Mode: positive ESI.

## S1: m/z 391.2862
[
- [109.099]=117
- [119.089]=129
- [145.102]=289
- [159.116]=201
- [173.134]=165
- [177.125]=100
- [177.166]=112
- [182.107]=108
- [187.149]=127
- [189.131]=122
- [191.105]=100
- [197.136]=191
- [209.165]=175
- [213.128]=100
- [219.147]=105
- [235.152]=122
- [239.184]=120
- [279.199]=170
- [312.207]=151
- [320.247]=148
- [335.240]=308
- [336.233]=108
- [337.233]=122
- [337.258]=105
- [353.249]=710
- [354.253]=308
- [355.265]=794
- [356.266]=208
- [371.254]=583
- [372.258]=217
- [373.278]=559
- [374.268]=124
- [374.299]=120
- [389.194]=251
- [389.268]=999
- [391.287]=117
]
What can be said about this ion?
Composition C24H39O4+; not identified further. tR 5.4 min.

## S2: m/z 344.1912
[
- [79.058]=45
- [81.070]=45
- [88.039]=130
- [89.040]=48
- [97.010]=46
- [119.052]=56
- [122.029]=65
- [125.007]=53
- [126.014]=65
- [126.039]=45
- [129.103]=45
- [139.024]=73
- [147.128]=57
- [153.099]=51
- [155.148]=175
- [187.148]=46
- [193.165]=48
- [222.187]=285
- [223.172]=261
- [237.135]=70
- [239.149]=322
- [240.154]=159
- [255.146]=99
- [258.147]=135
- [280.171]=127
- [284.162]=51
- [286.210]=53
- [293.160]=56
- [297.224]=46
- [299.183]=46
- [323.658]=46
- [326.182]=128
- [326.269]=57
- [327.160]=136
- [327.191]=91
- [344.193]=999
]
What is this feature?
Tentative composition C17H30NO4S+. A better scan would help confirm this. tR 5.4 min.
Fragment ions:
- m/z 344.193 C17H30NO4S+ precursor
- m/z 326.182 C17H28NO3S+ (loss of H2O)
- m/z 239.149 C14H23OS+
- m/z 223.172 C14H23O2+
- m/z 222.187 C14H24NO+
- m/z 187.148 C14H19+
- m/z 126.039 C6H8NS+
- m/z 125.007 C6H5OS+
- m/z 122.029 C3H8NO2S+
- m/z 119.052 C5H11OS+
- m/z 97.010 C5H5S+
- m/z 88.039 C3H6NO2+
- m/z 81.070 C6H9+

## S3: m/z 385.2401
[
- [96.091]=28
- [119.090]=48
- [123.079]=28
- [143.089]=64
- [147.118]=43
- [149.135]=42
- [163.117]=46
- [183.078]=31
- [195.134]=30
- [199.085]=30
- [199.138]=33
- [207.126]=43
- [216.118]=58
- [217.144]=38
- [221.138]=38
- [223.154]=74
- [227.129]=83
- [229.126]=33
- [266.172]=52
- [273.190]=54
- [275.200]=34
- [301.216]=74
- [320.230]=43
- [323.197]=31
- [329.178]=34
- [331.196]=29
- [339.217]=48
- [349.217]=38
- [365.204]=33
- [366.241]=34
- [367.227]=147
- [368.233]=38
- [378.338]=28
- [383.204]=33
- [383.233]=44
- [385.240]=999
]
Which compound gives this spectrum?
Tentative composition C24H33O4+. A better scan would help confirm this. tR 5.5 min.

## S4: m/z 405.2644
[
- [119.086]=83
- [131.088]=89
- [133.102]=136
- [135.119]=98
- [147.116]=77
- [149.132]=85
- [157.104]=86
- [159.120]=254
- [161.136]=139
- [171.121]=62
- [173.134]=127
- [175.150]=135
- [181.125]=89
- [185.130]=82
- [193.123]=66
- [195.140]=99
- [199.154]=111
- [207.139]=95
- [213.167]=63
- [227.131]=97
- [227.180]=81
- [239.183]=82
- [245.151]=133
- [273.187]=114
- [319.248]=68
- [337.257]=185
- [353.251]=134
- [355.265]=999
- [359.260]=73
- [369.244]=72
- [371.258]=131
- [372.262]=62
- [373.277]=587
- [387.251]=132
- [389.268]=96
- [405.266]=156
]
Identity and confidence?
Tentative composition C24H37O5+. tR 5.5 min.

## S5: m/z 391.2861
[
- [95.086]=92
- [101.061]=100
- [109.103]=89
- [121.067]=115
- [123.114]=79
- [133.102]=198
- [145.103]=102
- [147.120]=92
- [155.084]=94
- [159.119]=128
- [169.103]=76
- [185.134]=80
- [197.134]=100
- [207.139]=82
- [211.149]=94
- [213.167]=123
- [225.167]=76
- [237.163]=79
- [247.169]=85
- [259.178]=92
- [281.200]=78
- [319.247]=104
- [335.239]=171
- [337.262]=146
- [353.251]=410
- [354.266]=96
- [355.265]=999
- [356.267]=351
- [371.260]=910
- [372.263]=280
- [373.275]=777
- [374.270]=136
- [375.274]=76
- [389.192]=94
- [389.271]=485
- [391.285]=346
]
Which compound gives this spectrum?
Composition C24H39O4+; not identified further. tR 5.5 min.

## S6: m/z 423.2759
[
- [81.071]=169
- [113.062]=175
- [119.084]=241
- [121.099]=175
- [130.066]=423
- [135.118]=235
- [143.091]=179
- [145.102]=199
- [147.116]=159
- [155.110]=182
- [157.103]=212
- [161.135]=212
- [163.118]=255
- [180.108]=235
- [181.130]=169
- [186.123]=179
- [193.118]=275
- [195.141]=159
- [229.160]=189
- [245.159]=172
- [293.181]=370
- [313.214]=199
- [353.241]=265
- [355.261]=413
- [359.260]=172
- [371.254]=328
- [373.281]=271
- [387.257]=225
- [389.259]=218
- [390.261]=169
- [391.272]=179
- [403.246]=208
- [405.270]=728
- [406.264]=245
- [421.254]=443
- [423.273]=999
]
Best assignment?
Tentative composition C24H39O6+. A better scan would help confirm this. tR 5.5 min.

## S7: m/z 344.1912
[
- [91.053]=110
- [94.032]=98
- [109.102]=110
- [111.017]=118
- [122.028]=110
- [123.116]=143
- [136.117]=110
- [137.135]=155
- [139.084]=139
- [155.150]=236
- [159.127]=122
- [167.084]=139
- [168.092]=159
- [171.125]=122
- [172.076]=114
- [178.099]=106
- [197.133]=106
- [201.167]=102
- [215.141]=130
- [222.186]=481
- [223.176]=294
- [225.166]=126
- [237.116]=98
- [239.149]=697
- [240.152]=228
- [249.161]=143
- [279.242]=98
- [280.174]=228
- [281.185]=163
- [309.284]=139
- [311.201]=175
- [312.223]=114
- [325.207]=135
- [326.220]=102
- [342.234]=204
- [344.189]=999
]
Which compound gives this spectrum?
Tentative composition C17H30NO4S+. A better scan would help confirm this. tR 5.5 min.

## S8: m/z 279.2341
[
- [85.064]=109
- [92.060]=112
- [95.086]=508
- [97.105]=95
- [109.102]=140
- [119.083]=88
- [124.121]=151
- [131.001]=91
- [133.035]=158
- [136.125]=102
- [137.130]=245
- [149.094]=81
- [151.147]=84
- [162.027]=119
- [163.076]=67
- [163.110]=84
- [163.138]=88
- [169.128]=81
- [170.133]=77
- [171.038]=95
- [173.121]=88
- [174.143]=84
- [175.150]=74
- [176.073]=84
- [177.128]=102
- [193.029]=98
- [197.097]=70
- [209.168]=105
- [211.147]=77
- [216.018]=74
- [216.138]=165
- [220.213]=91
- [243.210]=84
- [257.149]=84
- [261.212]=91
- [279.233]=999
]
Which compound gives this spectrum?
Composition C18H31O2+; not identified further. A better scan would help confirm this. tR 5.5 min.

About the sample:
Organism or sample type: Mus musculus
Mass spectrometer: maXis
Preparation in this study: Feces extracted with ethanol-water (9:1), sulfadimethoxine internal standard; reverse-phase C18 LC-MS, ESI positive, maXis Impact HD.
Run details: extract: ethanol-water (9:1); antibiotics: none; method: reverse phase C18, ESI positive, maXis Impact HD; genotype: Cd8a knockout; material: feces; health: NASH, HCC, CD8KO; strain: C57Bl/6; time: 11 months; treatment: high-fat diet
Study: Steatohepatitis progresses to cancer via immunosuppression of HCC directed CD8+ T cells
